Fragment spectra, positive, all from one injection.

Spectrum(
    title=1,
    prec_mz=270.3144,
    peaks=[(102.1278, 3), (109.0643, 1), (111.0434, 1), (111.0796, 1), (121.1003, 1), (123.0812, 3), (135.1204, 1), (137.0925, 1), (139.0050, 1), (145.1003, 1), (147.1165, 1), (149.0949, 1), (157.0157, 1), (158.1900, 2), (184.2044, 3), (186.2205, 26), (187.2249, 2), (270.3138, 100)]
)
By mass alone: 158.1900 C10H24N+, 102.1278 C6H16N+. Formula: undetermined. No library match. RT 6.7 min.

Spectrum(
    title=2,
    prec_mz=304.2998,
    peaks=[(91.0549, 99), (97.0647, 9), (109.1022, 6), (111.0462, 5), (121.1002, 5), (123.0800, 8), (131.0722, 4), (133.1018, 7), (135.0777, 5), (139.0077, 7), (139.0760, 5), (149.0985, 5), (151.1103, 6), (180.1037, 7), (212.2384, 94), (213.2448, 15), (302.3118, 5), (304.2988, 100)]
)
Likely Benzododecinium, CCCCCCCCCCCC[N+](C)(C)Cc1ccccc1 or a close isomer (C21H38N, [M]+). Class: Benzene and substituted derivatives. A better scan would help confirm this. RT 7.0 min.
Chance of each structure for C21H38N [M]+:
Benzododecinium, CCCCCCCCCCCC[N+](C)(C)Cc1ccccc1, p=90%
something else, p=10%
Fragment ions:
m/z 91.0549 C7H7+
m/z 109.1022 C8H13+ loss of C13H25N
m/z 133.1018 C10H13+ loss of C11H25N
m/z 212.2384 C14H30N+ loss of C7H8
m/z 304.2988 C21H38N+ precursor

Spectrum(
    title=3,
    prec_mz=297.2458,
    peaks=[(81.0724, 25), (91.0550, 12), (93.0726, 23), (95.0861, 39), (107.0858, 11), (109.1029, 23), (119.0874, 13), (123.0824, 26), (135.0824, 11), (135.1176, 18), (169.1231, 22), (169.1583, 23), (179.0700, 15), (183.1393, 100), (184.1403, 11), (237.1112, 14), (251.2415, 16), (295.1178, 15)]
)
Losses from the precursor: CH2O2 to 251.2415. By mass alone: 95.0861 C7H11+, 91.0550 C7H7+. Formula: undetermined. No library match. RT 7.5 min.

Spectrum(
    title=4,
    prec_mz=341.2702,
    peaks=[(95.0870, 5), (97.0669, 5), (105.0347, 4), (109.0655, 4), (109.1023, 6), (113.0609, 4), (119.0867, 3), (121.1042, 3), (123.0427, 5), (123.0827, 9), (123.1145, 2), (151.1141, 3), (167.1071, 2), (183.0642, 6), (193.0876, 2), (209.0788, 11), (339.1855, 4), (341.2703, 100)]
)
Ion formula probably C20H37O4+. A better scan would help confirm this. RT 7.5 min.

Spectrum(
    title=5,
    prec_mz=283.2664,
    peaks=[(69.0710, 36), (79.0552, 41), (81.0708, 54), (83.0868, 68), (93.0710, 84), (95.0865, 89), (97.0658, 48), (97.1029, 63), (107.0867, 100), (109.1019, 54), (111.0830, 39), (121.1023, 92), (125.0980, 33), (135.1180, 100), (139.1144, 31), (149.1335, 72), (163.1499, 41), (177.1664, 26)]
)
By mass alone: 83.0868 C6H11+, 81.0708 C6H9+, 79.0552 C6H7+, 69.0710 C5H9+. Formula: undetermined. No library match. RT 7.6 min.

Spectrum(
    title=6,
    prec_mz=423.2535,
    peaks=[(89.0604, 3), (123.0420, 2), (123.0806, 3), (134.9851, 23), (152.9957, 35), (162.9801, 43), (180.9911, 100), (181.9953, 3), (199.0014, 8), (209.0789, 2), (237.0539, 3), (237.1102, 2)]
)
Ion C20H40O7P+, likely [M+H]+ of C20H39O7P; structure open. A better scan would help confirm this. RT 7.9 min.
Chance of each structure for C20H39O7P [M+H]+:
dibutyl 2-dibutoxyphosphorylbutanedioate, CCCCOC(=O)CC(C(=O)OCCCC)P(=O)(OCCCC)OCCCC, p=45%
something else, p=55%
Fragment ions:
m/z 134.9851 C3H4O4P+
m/z 152.9957 C3H6O5P+
m/z 162.9801 C4H4O5P+
m/z 180.9911 C4H6O6P+
m/z 199.0014 C4H8O7P+

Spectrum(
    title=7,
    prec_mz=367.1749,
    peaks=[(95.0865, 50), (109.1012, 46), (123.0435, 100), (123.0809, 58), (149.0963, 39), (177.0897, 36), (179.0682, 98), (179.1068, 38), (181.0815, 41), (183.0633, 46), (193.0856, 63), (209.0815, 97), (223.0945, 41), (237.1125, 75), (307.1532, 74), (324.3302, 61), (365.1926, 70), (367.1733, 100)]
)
Ion formula probably C17H28NaO7+. This spectrum alone may not be enough to confirm it. RT 8.1 min.
Fragment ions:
m/z 95.0865 C7H11+
m/z 109.1012 C8H13+
m/z 149.0963 C10H13O+
m/z 177.0897 C9H14NaO2+ loss of C8H14O5
m/z 179.0682 C8H12NaO3+ loss of C9H16O4
m/z 179.1068 C11H15O2+ loss of C6H13NaO5
m/z 183.0633 C7H12NaO4+ loss of C10H16O3
m/z 209.0815 C11H13O4+ loss of C6H15NaO3
m/z 223.0945 C10H16NaO4+ loss of C7H12O3
m/z 237.1125 C13H17O4+ loss of C4H11NaO3
m/z 307.1532 C15H24NaO5+ loss of C2H4O2
m/z 367.1733 C17H28NaO7+ precursor

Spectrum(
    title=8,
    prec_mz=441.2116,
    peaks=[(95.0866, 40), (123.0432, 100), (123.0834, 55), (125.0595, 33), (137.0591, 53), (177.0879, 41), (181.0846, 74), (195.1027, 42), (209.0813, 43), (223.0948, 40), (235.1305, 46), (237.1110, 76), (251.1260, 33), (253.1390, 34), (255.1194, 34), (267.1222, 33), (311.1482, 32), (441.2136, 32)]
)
Ion C20H34NaO9+, likely [M+Na]+ of C20H34O9; structure open. A better scan would help confirm this. RT 8.1 min.
Fragment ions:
m/z 95.0866 C7H11+
m/z 125.0595 C7H9O2+
m/z 181.0846 C8H14NaO3+
m/z 195.1027 C11H15O3+
m/z 209.0813 C11H13O4+
m/z 223.0948 C10H16NaO4+
m/z 235.1305 C12H20NaO3+
m/z 237.1110 C11H18NaO4+
m/z 251.1260 C12H20NaO4+ loss of C8H14O5
m/z 441.2136 C20H34NaO9+ precursor

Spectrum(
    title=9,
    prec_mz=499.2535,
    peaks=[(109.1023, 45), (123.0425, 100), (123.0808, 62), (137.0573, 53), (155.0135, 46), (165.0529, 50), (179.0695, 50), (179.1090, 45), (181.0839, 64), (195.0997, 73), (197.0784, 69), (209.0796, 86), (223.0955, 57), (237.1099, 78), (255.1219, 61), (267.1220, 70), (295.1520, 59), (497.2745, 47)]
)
By mass alone: 109.1023 C8H13+. Formula: undetermined. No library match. RT 8.2 min.

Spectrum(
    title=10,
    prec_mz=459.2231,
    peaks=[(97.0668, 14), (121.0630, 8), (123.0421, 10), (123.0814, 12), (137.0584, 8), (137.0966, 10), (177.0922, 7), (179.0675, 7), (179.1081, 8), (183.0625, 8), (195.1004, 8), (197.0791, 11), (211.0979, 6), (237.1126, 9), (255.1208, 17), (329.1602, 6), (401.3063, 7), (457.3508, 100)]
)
Formula: undetermined. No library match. RT 8.2 min.

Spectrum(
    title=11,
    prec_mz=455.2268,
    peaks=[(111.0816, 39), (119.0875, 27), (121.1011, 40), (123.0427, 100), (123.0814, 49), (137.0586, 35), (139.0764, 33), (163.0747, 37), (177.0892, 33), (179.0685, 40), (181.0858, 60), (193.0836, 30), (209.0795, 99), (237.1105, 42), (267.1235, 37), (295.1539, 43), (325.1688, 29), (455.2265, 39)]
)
Ion C21H36NaO9+, likely [M+Na]+ of C21H36O9; structure open. A better scan would help confirm this. RT 8.3 min.
Fragment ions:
m/z 111.0816 C7H11O+
m/z 121.1011 C9H13+
m/z 139.0764 C8H11O2+
m/z 163.0747 C8H12NaO2+
m/z 177.0892 C9H14NaO2+
m/z 179.0685 C8H12NaO3+
m/z 181.0858 C10H13O3+
m/z 193.0836 C9H14NaO3+
m/z 209.0795 C9H14NaO4+
m/z 237.1105 C11H18NaO4+
m/z 267.1235 C14H19O5+ loss of C7H17NaO4

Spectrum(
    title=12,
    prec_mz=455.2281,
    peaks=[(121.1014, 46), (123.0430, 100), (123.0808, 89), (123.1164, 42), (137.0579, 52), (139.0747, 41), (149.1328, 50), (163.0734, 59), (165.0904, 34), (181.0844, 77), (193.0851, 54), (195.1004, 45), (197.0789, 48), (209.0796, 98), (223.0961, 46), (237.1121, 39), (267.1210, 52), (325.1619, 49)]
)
Ion C21H36NaO9+, likely [M+Na]+ of C21H36O9; structure open. A better scan would help confirm this. RT 8.3 min.
Fragment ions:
m/z 121.1014 C9H13+
m/z 123.1164 C9H15+
m/z 149.1328 C11H17+
m/z 163.0734 C8H12NaO2+
m/z 165.0904 C8H14NaO2+
m/z 181.0844 C8H14NaO3+
m/z 193.0851 C9H14NaO3+
m/z 195.1004 C9H16NaO3+
m/z 197.0789 C8H14NaO4+
m/z 209.0796 C9H14NaO4+
m/z 267.1210 C12H20NaO5+ loss of C9H16O4
m/z 325.1619 C15H26NaO6+ loss of C6H10O3

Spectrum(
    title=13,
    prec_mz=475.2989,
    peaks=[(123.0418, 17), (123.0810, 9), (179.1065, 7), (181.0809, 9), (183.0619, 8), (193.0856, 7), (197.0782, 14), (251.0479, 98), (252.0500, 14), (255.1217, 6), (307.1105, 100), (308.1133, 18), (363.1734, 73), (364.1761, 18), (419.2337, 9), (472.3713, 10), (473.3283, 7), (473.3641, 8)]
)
Ion C28H44O4P+, likely [M+H]+ of C28H43O4P; structure open. A better scan would help confirm this. RT 8.4 min.
Chance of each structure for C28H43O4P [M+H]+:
bis(2,4-ditert-butylphenyl) hydrogen phosphate, CC(C)(C)c1ccc(OP(=O)(O)Oc2ccc(C(C)(C)C)cc2C(C)(C)C)c(C(C)(C)C)c1, p=36%
bis(2,6-ditert-butylphenyl) hydrogen phosphate, CC(C)(C)c1cccc(C(C)(C)C)c1OP(=O)(O)Oc1c(C(C)(C)C)cccc1C(C)(C)C, p=5%
bis(4-tert-butylphenyl) 2-ethylhexyl phosphate, CCCCC(CC)COP(=O)(Oc1ccc(C(C)(C)C)cc1)Oc1ccc(C(C)(C)C)cc1, p=3%
CC(C)(C)CC(C)(C)c1ccc(OP(=O)(O)Oc2ccc(C(C)(C)CC(C)(C)C)cc2)cc1, p=3%
something else, p=53%
Fragment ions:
m/z 251.0479 C12H12O4P+
m/z 307.1105 C16H20O4P+ loss of C12H24
m/z 363.1734 C20H28O4P+ loss of C8H16
m/z 419.2337 C24H36O4P+ loss of C4H8

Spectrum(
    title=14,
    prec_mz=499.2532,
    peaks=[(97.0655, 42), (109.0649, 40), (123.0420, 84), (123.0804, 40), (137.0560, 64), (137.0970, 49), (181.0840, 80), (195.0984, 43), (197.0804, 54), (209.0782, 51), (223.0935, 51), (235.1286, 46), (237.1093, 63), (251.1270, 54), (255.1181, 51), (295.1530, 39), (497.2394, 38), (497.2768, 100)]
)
By mass alone: 137.0970 C9H13O+. Formula: undetermined. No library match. RT 8.4 min.

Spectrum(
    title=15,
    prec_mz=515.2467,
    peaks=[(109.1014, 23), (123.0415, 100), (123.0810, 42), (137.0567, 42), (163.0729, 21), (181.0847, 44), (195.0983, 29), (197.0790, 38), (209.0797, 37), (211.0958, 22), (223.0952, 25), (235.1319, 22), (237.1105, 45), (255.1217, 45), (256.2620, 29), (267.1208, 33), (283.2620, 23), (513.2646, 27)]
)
Ion formula probably C21H35N6O9+. This spectrum alone may not be enough to confirm it. RT 9.5 min.
Fragment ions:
m/z 109.1014 C8H13+
m/z 181.0847 C6H9N6O+
m/z 195.0983 C6H15N2O5+
m/z 197.0790 C6H9N6O2+
m/z 209.0797 C7H9N6O2+
m/z 223.0952 C8H11N6O2+
m/z 235.1319 C10H15N6O+
m/z 255.1217 C9H15N6O3+
m/z 283.2620 C14H31N6+

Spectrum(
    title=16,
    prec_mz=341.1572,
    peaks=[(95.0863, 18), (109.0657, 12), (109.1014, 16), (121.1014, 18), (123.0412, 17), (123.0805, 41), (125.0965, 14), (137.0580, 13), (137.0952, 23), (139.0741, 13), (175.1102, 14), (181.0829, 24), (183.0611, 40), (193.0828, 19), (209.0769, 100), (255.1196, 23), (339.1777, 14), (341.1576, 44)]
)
Ion formula probably C17H25O7+. A better scan would help confirm this. RT 9.8 min.

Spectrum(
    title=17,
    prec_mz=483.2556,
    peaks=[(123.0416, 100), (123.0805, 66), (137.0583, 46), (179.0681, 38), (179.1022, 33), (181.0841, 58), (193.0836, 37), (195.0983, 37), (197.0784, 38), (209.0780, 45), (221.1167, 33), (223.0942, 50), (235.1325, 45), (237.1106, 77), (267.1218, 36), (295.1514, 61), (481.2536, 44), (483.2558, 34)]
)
Formula: undetermined. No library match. RT 9.8 min.

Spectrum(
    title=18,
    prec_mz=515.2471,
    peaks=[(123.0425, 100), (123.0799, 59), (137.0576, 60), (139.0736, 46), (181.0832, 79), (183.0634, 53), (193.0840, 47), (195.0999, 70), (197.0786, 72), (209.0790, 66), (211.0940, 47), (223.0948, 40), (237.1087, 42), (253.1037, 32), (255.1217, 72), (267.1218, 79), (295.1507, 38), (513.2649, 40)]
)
Ion formula probably C21H35N6O9+. This spectrum alone may not be enough to confirm it. RT 10.0 min.
Fragment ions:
m/z 195.0999 C7H11N6O+
m/z 237.1087 C8H17N2O6+
m/z 255.1217 C9H15N6O3+
m/z 267.1218 C10H15N6O3+

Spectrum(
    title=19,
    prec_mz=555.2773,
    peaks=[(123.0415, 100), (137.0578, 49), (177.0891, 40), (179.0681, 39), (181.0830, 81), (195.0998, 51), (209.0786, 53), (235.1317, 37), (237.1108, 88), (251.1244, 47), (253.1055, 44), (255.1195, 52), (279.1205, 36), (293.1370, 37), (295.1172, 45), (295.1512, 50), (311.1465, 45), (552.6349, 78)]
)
Formula: undetermined. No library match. RT 10.0 min.

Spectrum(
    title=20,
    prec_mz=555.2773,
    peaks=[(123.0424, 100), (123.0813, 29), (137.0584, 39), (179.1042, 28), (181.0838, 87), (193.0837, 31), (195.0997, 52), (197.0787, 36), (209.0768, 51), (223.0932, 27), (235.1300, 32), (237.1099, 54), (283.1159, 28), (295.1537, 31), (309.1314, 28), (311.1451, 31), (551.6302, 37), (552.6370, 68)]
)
Formula: undetermined. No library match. RT 10.1 min.

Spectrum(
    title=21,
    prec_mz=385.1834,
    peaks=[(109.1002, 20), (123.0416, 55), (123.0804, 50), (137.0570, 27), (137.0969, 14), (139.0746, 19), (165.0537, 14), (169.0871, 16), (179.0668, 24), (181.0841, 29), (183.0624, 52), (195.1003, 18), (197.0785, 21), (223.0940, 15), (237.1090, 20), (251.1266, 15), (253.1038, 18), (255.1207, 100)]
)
Formula: undetermined. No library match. RT 10.2 min.

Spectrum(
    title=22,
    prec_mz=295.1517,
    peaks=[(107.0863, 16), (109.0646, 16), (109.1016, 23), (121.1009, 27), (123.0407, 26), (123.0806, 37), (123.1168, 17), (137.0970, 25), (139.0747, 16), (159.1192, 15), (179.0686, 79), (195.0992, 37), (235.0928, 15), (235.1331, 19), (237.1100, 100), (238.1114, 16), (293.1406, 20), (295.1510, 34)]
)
Ion formula probably C14H24NaO5+. A better scan would help confirm this. RT 10.2 min.
Fragment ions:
m/z 107.0863 C8H11+ loss of C6H13NaO5
m/z 109.0646 C7H9O+ loss of C7H15NaO4
m/z 109.1016 C8H13+ loss of C6H11NaO5
m/z 121.1009 C9H13+ loss of C5H11NaO5
m/z 123.1168 C9H15+ loss of C5H9NaO5
m/z 137.0970 C9H13O+ loss of C5H11NaO4
m/z 179.0686 C8H12NaO3+ loss of C6H12O2
m/z 195.0992 C9H16NaO3+ loss of C5H8O2
m/z 237.1100 C11H18NaO4+ loss of C3H6O
m/z 295.1510 C14H24NaO5+ precursor

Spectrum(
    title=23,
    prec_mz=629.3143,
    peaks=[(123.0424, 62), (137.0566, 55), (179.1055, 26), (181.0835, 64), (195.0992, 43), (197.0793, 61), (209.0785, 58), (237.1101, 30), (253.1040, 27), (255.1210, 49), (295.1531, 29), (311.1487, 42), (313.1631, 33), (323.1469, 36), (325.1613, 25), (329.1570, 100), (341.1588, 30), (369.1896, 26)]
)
Formula candidates: C29H50NaO13+ 0.10. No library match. RT 10.2 min.

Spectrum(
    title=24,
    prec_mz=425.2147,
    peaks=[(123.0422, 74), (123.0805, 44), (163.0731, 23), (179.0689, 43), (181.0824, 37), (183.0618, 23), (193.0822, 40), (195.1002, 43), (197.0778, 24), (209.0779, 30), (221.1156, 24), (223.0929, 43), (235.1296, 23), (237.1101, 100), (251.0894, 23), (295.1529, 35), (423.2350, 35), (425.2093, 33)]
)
Ion C20H34NaO8+, likely [M+Na]+ of C20H34O8; structure open. A better scan would help confirm this. RT 10.2 min.
Fragment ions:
m/z 163.0731 C8H12NaO2+
m/z 179.0689 C8H12NaO3+
m/z 195.1002 C9H16NaO3+
m/z 197.0778 C8H14NaO4+
m/z 209.0779 C9H14NaO4+
m/z 221.1156 C11H18NaO3+
m/z 237.1101 C11H18NaO4+ loss of C9H16O4
m/z 251.0894 C11H16NaO5+ loss of C9H18O3
m/z 295.1529 C14H24NaO5+ loss of C6H10O3

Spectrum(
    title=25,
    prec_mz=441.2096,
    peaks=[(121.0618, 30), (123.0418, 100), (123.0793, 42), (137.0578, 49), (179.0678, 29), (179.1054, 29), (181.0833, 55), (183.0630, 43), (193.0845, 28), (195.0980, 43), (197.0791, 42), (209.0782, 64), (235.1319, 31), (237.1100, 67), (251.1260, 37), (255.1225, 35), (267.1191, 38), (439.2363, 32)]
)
Ion formula probably C20H34NaO9+. A better scan would help confirm this. RT 10.2 min.
Fragment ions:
m/z 121.0618 C6H10NaO+
m/z 179.0678 C8H12NaO3+
m/z 179.1054 C9H16NaO2+
m/z 181.0833 C8H14NaO3+
m/z 183.0630 C7H12NaO4+
m/z 193.0845 C9H14NaO3+
m/z 197.0791 C8H14NaO4+
m/z 209.0782 C9H14NaO4+
m/z 235.1319 C12H20NaO3+
m/z 237.1100 C11H18NaO4+
m/z 251.1260 C12H20NaO4+ loss of C8H14O5

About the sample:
Sample origin: Homo sapiens
Mass spectrometer: maXis
Preparation in this study: Dry fecal swabs extracted with 90% ethanol, resuspended in 50% methanol; internal standards sulfonamides; C18 reverse-phase UHPLC, Bruker maXis Impact HD, positive ESI.
Material: feces (swab extract)
Extract: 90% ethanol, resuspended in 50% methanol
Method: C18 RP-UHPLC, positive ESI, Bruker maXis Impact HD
Data set: feeding study
